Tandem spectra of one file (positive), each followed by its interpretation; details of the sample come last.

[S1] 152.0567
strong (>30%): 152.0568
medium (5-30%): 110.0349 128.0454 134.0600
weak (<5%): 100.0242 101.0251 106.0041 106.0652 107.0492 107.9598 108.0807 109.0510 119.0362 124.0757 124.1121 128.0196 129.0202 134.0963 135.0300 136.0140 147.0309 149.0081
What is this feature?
Composition C5H6N5O+; not identified further. It comes off at 24 s.

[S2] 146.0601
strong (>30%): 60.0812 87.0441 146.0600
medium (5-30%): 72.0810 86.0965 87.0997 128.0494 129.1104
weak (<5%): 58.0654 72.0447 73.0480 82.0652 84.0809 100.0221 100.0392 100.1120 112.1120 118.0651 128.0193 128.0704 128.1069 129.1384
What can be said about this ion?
Tentative composition C9H8NO+. A better scan would help confirm this. Much of the strong signal is not assigned to this ion. It comes off at 25 s.

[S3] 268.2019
strong (>30%): 209.1285 [C11H17N2O2+ loss of C3H9N] 268.2021 [C14H26N3O2+ (precursor)]
medium (5-30%): 70.0655 [C4H8N+] 84.0810 [C5H10N+] 121.0840 125.0709 [C6H9N2O+] 136.0619 137.0460
weak (<5%): 110.0712 120.0812 125.0599 152.0570 153.0407 153.0659 181.1336 [C10H17N2O+ loss of C4H9NO] 206.0517 222.1598
Annotation?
Tentative composition C14H26N3O2+. A better scan would help confirm this. It comes off at 26 s.

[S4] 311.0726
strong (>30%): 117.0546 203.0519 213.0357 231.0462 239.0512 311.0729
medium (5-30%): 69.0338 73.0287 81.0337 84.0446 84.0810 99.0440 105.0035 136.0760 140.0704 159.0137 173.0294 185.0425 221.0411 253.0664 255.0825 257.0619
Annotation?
Fragments with one fitting formula: 117.0546 C5H9O3+, 99.0440 C5H7O2+, 84.0810 C5H10N+, 84.0446 C4H6NO+, 81.0337 C5H5O+, 73.0287 C3H5O2+, 69.0338 C4H5O+. Commonly read as 84.0810 (lysine or pipecolate immonium), though other structures fit. It comes off at 28 s.

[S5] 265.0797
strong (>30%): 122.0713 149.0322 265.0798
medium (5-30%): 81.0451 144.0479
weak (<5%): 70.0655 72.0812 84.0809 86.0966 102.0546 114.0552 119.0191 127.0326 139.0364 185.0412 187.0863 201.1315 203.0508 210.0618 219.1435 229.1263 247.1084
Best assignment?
Composition C10H14N2NaO5+; not identified further. It comes off at 28 s.

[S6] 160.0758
strong (>30%): 160.0758 [C10H10NO+ (precursor)]
medium (5-30%): 60.0812 86.0965 87.0998 101.0598 118.0651 [C8H8N+ loss of C2H2O] 132.0445 [C8H6NO+ loss of C2H4] 132.0808 [C9H10N+ loss of CO] 142.0652 [C10H8N+ loss of H2O] 143.1262
weak (<5%): 55.0547 [C4H7+] 57.0340 [C3H5O+] 59.0496 72.0812 83.0493 [C5H7O+ loss of C5H3N] 86.0602 87.0635 100.0757 114.0747 115.0541 [C9H7+ loss of CH3NO] 117.0573 155.0292
Annotation?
C10H10NO+; most likely C10H9NO as [M+H]+. No structure assigned. It comes off at 28 s.
Structure candidates for C10H9NO [M+H]+, most likely first: 8-Hydroxyquinaldine, Cc1ccc2cccc(O)c2n1, p=0.09 | 5-amino-2H-naphthalen-1-one, Nc1cccc2c1C=CCC2=O, p=0.04 | 3H-1-benzazepin-8-ol, Oc1ccc2c(c1)N=CCC=C2, p=0.04 | none of these, p=0.83

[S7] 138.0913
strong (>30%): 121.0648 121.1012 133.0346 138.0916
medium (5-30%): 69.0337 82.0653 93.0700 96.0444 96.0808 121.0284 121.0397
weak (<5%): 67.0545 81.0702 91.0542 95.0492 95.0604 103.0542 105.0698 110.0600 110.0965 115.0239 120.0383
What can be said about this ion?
C8H12NO+; most likely C8H11NO as [M+H]+. No structure assigned. It comes off at 30 s.

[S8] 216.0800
strong (>30%): 128.0403 141.0481 [C6H9N2S+ loss of C2H5NO2] 185.0379 [C7H9N2O2S+ loss of CH5N] 216.0804 [C8H14N3O2S+ (precursor)]
medium (5-30%): 72.0811 [C4H10N+] 96.0682 114.0372 [C5H8NS+] 116.0707 [C5H10NO2+] 117.0740 [C6H13S+ loss of C2HN3O2] 128.1071 [C7H14NO+ loss of CN2OS] 129.0481 [C5H9N2S+ loss of C3H5NO2] 139.0324 [C6H7N2S+ loss of C2H7NO2] 167.0272 [C7H7N2OS+ loss of CH7NO] 170.0732
weak (<5%): 70.0655 [C4H8N+] 88.0394 100.0217 112.0218 [C5H6NS+] 127.0326 158.0271 189.0692 198.0755
What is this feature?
[M+H]+ of C8H13N3O2S; a weak lead is Ovothiol B, CNC(Cc1c(S)ncn1C)C(=O)O or something close to it. It comes off at 31 s.
Structure candidates for C8H13N3O2S [M+H]+, most likely first: Ovothiol B, CNC(Cc1c(S)ncn1C)C(=O)O, p=0.38 | none of these, p=0.62

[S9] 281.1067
strong (>30%): 72.0811 [C4H10N+] 123.0791 [C6H9N3+•] 136.0757 [C8H10NO+] 281.1068 [C12H17N4O2S+ (precursor)]
medium (5-30%): 81.0449 [C4H5N2+] 120.0809 [C8H10N+] 122.0712 [C6H8N3+] 165.0555 165.0769 [C7H9N4O+] 182.0806
weak (<5%): 55.0547 70.0655 84.0808 100.0756 116.0705 118.0863 119.0493 200.0710 218.1175 235.1446 263.1385 264.1227
Best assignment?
[M+H]+ of C12H16N4O2S; best candidate, uncertain: Cc1ncc(Cn2c(C)c(CCO)sc2=O)c(N)n1. It comes off at 35 s.
Structure candidates, most likely first: Cc1ncc(Cn2c(C)c(CCO)sc2=O)c(N)n1 as [M+H]+, p=0.51 | Cc1ncc(C[n+]2csc(CCOO)c2C)c(N)n1 as [M]+, p=0.06 | CC1=C(CCO)S(=O)C=[N+]1Cc1cnc(C)nc1N as [M]+, p=0.04 | Cc1ncc(C[n+]2csc(C(O)CO)c2C)c(N)n1 as [M]+, p=0.03 | none of these, p=0.36

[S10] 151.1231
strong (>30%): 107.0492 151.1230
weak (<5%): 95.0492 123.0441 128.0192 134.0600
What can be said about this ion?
Composition C9H15N2+; not identified further. A better scan would help confirm this. Much of the strong signal is not assigned to this ion. It comes off at 35 s.

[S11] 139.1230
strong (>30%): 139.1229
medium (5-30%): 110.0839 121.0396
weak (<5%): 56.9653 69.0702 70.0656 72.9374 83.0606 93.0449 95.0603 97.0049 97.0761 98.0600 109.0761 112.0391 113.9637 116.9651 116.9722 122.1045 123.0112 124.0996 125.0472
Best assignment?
Composition C8H15N2+; not identified further. It comes off at 38 s.

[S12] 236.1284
strong (>30%): 236.1282 [C13H18NO3+ (precursor)]
medium (5-30%): 84.0807 [C5H10N+] 84.9598 166.0534 168.9819 172.0968 [C8H14NO3+ loss of C5H4]
weak (<5%): 56.0500 [C3H6N+] 74.0239 [C2H4NO2+] 86.0964 [C5H12N+] 92.0495 [C6H6N+] 105.0697 [C8H9+] 107.0492 [C7H7O+] 119.0525 126.0913 [C7H12NO+] 172.0827 174.0913 [C11H12NO+ loss of C2H6O2] 191.0739 192.1020 [C11H14NO2+ loss of C2H4O] 208.0280 218.0811 218.1002 218.1187
What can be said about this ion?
Tentative composition C13H18NO3+. It comes off at 38 s.

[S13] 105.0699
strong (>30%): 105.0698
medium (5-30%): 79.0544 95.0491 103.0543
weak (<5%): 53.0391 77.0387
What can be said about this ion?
Composition C8H9+; not identified further. It comes off at 39 s.

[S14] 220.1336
strong (>30%): 90.0550 [C3H8NO2+] 220.1337 [C13H18NO2+ (precursor)]
medium (5-30%): 72.0446 [C3H6NO+] 84.0809 [C5H10N+] 116.0344 124.0758 [C7H10NO+ loss of C6H8O] 166.0497 184.0969 202.1074
weak (<5%): 57.0704 59.0498 69.0703 [C5H9+] 85.0649 [C5H9O+] 95.0492 [C6H7O+] 98.0238 [C4H4NO2+] 103.0755 [C5H11O2+] 142.0862 [C7H12NO2+ loss of C6H6] 161.0634 166.0856 174.1136 174.1276 [C12H16N+ loss of CH2O2] 210.0615
What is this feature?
C13H18NO2+; most likely C13H17NO2 as [M+H]+. No structure assigned. A better scan would help confirm this. It comes off at 40 s.
Structure candidates for C13H17NO2 [M+H]+, most likely first: alminoprofen, C=C(C)CNc1ccc(C(C)C(=O)O)cc1, p=0.27 | Pethidinic acid, CN1CCC(C(=O)O)(c2ccccc2)CC1, p=0.06 | none of these, p=0.67

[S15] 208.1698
strong (>30%): 208.1695 [C13H22NO+ (precursor)]
medium (5-30%): 101.0599 108.0808 [C7H10N+] 121.0649 [C8H9O+ loss of C5H13N] 191.1431 [C13H19O+ loss of NH3]
weak (<5%): 55.0547 [C4H7+] 57.0339 [C3H5O+] 58.0655 [C3H8N+] 70.0654 [C4H8N+] 83.0494 [C5H7O+] 84.0809 [C5H10N+] 91.0541 [C7H7+] 107.0855 [C8H11+] 109.0761 109.1012 [C8H13+ loss of C5H9NO] 127.1118 [C8H15O+ loss of C5H7N] 129.1021 147.1166 [C11H15+ loss of C2H7NO] 148.0753 149.0599 162.0551 162.0912
Identity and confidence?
C13H22NO+; most likely C13H21NO as [M+H]+. No structure assigned. It comes off at 40 s.

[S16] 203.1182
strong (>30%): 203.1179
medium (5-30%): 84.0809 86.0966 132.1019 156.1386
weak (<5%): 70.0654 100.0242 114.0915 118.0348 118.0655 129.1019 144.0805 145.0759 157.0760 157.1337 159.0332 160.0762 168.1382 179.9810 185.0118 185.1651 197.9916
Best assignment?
Tentative composition C12H15N2O+. It comes off at 40 s.

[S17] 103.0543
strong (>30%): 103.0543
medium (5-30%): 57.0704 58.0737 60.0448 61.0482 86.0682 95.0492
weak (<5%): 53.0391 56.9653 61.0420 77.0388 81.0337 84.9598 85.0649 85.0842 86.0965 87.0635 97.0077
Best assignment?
Composition C8H7+; not identified further. A better scan would help confirm this. It comes off at 42 s.

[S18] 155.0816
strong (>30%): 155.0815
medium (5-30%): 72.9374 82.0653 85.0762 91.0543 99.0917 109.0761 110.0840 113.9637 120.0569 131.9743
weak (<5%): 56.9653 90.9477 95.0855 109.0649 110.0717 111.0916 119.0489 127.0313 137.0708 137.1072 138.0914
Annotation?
C7H11N2O2+; most likely C7H10N2O2 as [M+H]+. No structure assigned. It comes off at 43 s.

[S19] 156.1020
strong (>30%): 156.1020 [C8H14NO2+ (precursor)]
medium (5-30%): 110.0714 112.0758 [C6H10NO+ loss of C2H4O] 138.0914 [C8H12NO+ loss of H2O]
weak (<5%): 68.0498 [C4H6N+ loss of C4H8O2] 69.0702 [C5H9+ loss of C3H5NO2] 70.0653 [C4H8N+ loss of C4H6O2] 74.0603 [C3H8NO+ loss of C5H6O] 82.0653 [C5H8N+ loss of C3H6O2] 83.0495 [C5H7O+ loss of C3H7NO] 83.0604 85.0650 [C5H9O+ loss of C3H5NO] 86.0965 [C5H12N+ loss of C3H2O2] 95.0604 96.0809 [C6H10N+ loss of C2H4O2] 98.0600 [C5H8NO+ loss of C3H6O] 100.0758 [C5H10NO+ loss of C3H4O] 102.0913 [C5H12NO+ loss of C3H2O] 110.0965 [C7H12N+ loss of CH2O2] 114.0913 [C6H12NO+ loss of C2H2O] 126.0913 [C7H12NO+ loss of CH2O] 128.1069 [C7H14NO+ loss of CO]
Annotation?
Composition C8H14NO2+; not identified further. It comes off at 44 s.

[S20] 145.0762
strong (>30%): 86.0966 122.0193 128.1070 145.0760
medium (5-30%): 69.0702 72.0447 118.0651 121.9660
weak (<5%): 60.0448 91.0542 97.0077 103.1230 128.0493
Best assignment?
Tentative composition C9H9N2+. May be an in-source fragment. Much of the strong signal is not assigned to this ion. It comes off at 46 s.

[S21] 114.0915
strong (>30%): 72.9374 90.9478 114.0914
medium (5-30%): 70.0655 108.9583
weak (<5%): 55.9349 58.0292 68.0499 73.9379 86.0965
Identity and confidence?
Tentative composition C6H12NO+. Much of the strong signal is not assigned to this ion. It comes off at 46 s.

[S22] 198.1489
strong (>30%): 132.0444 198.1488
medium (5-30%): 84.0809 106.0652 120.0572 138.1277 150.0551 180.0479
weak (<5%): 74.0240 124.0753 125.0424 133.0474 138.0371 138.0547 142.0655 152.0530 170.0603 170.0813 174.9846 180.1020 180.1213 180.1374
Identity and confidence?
Tentative composition C11H20NO2+. Much of the strong signal is not assigned to this ion. It comes off at 47 s.

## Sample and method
Source given for the study: environmental samples
Acquired on: Q Exactive
Method: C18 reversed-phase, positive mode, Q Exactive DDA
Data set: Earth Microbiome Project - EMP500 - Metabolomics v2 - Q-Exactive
